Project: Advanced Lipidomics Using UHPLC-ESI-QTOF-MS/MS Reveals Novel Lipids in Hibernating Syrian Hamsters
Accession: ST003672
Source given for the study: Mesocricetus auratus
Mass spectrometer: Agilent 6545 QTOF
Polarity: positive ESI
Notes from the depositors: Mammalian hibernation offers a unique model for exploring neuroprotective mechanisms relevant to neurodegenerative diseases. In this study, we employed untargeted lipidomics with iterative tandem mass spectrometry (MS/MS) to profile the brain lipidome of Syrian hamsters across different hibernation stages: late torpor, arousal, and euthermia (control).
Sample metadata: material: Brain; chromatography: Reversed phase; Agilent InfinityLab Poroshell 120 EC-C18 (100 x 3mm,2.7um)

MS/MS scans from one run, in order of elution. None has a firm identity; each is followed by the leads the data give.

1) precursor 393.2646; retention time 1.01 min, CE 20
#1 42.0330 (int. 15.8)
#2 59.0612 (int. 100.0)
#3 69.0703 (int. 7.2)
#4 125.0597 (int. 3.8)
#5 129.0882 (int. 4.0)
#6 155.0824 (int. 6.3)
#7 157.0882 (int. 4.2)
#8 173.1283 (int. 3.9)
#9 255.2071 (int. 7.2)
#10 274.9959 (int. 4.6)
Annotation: By mass alone: 69.0703 C5H9+, 59.0612 C2H7N2+, 42.0330 C2H4N+. No formula scored well. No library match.

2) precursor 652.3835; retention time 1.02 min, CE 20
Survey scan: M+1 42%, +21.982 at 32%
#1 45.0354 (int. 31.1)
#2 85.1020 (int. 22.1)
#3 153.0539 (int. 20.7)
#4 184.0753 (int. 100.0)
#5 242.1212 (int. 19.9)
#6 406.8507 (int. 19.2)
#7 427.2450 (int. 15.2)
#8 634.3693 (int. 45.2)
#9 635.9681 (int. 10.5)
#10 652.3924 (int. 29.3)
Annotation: Mass differences fit H2O to 634.3693. By mass alone: 85.1020 C6H13+. No formula scored well. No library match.

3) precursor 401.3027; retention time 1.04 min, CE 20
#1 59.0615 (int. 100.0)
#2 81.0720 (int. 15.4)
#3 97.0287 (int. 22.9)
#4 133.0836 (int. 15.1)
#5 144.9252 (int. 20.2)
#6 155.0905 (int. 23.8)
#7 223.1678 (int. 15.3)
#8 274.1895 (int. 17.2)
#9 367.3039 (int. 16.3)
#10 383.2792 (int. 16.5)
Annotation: By mass alone: 59.0615 C2H7N2+. No formula scored well. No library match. The spectrum may be mixed.

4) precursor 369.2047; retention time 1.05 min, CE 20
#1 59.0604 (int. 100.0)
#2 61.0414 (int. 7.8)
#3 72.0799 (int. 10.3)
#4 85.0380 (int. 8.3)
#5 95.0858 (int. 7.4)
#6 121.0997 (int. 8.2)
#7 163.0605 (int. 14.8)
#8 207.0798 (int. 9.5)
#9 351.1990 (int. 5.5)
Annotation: By mass alone: 85.0380 C3H5N2O+, 72.0799 C4H10N+, 59.0604 C2H7N2+. Candidate ion formulas, none certain: C18H29N2O6+ 0.08. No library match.

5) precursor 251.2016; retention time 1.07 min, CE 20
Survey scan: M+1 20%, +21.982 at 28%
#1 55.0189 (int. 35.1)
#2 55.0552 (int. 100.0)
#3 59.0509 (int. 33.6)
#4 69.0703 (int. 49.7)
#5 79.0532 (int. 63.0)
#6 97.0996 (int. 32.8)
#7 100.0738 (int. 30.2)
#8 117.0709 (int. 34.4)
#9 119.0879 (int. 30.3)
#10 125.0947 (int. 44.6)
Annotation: By mass alone: 69.0703 C5H9+, 55.0552 C4H7+, 55.0189 C3H3O+. No formula scored well. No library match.

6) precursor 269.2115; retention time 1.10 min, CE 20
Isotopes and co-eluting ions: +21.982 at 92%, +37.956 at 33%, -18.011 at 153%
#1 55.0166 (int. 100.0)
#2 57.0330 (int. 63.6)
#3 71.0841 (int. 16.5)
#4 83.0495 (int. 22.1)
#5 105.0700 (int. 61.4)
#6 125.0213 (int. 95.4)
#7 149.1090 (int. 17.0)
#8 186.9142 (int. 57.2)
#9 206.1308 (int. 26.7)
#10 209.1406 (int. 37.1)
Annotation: By mass alone: 71.0841 C5H11+, 57.0330 C3H5O+, 55.0166 C3H3O+. No formula scored well. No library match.

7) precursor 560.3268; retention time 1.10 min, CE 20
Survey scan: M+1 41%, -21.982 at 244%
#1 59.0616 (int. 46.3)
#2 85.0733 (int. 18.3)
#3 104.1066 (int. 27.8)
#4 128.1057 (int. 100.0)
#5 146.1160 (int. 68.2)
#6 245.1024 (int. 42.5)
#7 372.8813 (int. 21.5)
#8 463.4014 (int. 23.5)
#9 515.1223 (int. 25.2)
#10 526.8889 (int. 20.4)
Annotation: Ion formula probably C26H52NNaO8P+. This ion alone may not settle the call.

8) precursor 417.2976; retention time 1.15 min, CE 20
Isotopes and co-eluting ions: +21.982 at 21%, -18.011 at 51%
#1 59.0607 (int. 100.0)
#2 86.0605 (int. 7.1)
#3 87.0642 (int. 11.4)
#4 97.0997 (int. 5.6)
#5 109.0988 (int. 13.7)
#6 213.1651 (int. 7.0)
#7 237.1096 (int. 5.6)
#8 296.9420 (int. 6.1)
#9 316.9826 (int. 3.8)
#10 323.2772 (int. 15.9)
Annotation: By mass alone: 97.0997 C7H13+, 86.0605 C4H8NO+, 59.0607 C2H7N2+. No formula scored well. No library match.

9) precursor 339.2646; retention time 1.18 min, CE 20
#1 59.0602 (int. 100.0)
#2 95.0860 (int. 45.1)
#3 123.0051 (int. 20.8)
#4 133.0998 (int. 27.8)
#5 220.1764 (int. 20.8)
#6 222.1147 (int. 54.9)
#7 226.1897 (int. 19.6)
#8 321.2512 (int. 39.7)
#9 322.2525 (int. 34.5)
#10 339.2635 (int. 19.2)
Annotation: Mass differences fit H2O to 321.2512. Ion formula probably C19H35N2O3+. This ion alone may not settle the call. Estimated probability 0.62.

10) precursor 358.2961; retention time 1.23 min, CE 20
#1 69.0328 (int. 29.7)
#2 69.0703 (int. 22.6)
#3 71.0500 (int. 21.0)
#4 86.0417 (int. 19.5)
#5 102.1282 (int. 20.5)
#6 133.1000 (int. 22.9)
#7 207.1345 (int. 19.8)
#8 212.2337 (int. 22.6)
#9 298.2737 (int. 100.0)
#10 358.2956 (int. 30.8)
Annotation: Mass differences fit C2H4O2 to 298.2737. Peaks explained: 298.2737 C18H36NO2+, 69.0328 C4H5O+. Ion formula probably C20H40NO4+. Estimated probability 0.81.

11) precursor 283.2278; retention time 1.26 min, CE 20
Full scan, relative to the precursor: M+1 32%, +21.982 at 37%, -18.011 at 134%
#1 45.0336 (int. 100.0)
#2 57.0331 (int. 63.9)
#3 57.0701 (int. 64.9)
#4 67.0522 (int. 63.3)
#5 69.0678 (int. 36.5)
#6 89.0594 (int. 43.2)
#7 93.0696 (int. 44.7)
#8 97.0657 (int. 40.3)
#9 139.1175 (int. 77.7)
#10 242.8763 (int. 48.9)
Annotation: Ion formula probably C17H31O3+. The call may need more than this one scan. Estimated probability 0.61.

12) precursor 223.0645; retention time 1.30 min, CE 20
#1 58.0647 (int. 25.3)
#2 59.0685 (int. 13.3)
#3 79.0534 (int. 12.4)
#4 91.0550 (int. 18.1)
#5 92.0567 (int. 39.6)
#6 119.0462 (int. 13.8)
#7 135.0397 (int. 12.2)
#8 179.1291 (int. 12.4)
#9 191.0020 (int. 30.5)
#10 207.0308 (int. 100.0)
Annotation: By mass alone: 58.0647 C3H8N+. No formula scored well. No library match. The spectrum may be mixed.

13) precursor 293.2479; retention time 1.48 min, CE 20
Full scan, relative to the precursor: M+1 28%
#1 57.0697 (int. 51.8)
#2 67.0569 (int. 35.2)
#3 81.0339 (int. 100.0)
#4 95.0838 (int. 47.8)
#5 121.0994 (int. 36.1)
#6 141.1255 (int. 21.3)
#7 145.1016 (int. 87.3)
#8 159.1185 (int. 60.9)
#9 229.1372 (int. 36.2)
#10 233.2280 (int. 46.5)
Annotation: Mass differences fit C2H4O2 to 233.2280. Ion formula probably C19H33O2+. The call may need more than this one scan. Estimated probability 0.72.

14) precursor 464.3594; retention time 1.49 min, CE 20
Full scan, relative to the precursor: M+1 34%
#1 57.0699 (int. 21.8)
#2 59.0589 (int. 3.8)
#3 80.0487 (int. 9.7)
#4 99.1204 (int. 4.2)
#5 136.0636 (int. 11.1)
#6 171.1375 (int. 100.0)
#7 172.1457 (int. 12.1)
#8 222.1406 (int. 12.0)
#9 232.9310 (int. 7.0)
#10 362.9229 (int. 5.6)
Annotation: Assigned ions: 171.1375 C10H19O2+, 57.0699 C4H9+. Tentatively Tetraethylene glycol di(2-ethylhexanoate), CCCCC(CC)C(=O)OCCOCCOCCOCCOC(=O)C(CC)CCCC or a related isomer (C24H46O7, [M+NH4]+). Estimated probability 0.51.
Chance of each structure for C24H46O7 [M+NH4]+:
  Tetraethylene glycol di(2-ethylhexanoate), CCCCC(CC)C(=O)OCCOCCOCCOCCOC(=O)C(CC)CCCC (7%)
  CCCCCCCC(=O)OCCOCCOCCOCCOC(=O)C(CC)CCCC (4%)
  CC(C)CCCCC(=O)OCCOCCOCCOCCOC(=O)CCCCC(C)C (4%)
  other (85%)

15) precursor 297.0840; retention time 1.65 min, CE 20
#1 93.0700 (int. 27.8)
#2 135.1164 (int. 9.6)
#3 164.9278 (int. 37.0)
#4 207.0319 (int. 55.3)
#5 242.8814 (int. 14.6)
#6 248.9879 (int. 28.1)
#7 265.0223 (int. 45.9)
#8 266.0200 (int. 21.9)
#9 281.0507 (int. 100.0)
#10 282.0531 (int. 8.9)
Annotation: Reads as siloxane background ion. Estimated probability 0.95.
